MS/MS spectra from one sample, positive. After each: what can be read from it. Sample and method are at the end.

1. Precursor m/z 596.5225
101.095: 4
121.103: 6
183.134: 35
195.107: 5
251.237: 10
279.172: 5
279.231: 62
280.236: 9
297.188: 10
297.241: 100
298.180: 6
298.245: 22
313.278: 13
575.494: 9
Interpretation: Best ion formula, uncertain: C36H70NO5+. Retention 569 s.
Peak assignments: 101.095 = C6H13O+; 251.237 = C17H31O+; 279.231 = C18H31O2+; 297.241 = C18H33O3+

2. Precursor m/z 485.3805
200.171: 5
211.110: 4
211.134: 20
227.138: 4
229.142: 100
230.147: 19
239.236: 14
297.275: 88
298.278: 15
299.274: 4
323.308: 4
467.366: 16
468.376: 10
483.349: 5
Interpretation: Best ion formula, uncertain: C28H53O6+. Another ion of the same compound would help confirm this. Retention 502 s.
Peak assignments: 211.110 = C15H15O+; 211.134 = C12H19O3+; 229.142 = C12H21O4+; 239.236 = C16H31O+; 297.275 = C19H37O2+ loss of C9H16O4

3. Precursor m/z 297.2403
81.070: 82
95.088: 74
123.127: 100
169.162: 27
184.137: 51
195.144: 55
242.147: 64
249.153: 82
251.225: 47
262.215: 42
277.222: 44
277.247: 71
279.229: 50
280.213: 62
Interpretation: Neutral losses: NH3 to 280.213, H2O to 279.229. Formula: undetermined. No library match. Retention 540 s.

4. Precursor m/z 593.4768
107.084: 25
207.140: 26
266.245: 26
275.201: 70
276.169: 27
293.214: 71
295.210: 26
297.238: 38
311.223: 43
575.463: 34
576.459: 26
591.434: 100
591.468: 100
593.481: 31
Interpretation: Best ion formula, uncertain: C36H65O6+. Much of the strong signal is not assigned to this ion. Retention 517 s.

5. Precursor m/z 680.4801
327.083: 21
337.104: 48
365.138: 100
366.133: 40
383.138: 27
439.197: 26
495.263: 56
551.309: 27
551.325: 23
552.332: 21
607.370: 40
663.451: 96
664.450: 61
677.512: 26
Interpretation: Best ion formula, uncertain: C42H67NO4P+. Another ion of the same compound would help confirm this. Retention 524 s.

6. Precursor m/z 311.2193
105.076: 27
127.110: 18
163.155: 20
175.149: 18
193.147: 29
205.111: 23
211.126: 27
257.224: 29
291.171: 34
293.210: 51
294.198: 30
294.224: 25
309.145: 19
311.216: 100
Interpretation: Neutral losses: H2O to 293.210. Small ions: 163.155 C6H19N4O+. Formula: undetermined. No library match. Retention 489 s.

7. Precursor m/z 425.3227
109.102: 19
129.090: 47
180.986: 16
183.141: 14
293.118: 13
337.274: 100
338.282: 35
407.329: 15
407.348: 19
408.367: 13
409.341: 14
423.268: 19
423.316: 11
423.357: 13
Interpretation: Small ions: 109.102 C8H13+. Formula candidates: C25H45O5+ (score 0.15, explains 40%). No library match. Retention 468 s.

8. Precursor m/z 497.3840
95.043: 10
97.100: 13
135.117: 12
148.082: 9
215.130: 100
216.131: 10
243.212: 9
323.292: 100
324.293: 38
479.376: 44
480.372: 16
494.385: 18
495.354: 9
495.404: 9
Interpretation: Neutral losses: H2O to 479.376. Small ions: 97.100 C7H13+. Formula: undetermined. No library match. Retention 498 s.

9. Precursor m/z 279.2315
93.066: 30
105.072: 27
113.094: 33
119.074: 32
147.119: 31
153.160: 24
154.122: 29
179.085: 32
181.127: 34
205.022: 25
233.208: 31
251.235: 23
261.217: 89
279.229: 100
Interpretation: Best ion formula, uncertain: C18H31O2+. Another ion of the same compound would help confirm this. Much of the strong signal is not assigned to this ion. Retention 568 s.

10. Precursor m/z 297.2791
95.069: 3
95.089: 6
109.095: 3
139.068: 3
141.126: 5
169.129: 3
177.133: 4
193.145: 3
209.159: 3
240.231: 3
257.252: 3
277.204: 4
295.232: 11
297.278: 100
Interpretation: Best ion formula, uncertain: C19H37O2+. Another ion of the same compound would help confirm this. Retention 471 s.

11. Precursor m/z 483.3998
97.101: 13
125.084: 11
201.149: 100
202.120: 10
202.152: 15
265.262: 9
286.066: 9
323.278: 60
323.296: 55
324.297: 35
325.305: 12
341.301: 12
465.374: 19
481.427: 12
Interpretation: Small ions: 97.101 C7H13+. Formula: undetermined. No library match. Retention 514 s.

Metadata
Source given for the study: environmental samples
MS platform: maXis
Sample metadata: material: soil swab near human cadaver; treatment: cadaver decomposition; setting: semi-arid steppe facility; method: reverse phase C18, positive ESI, maXis II
Dataset: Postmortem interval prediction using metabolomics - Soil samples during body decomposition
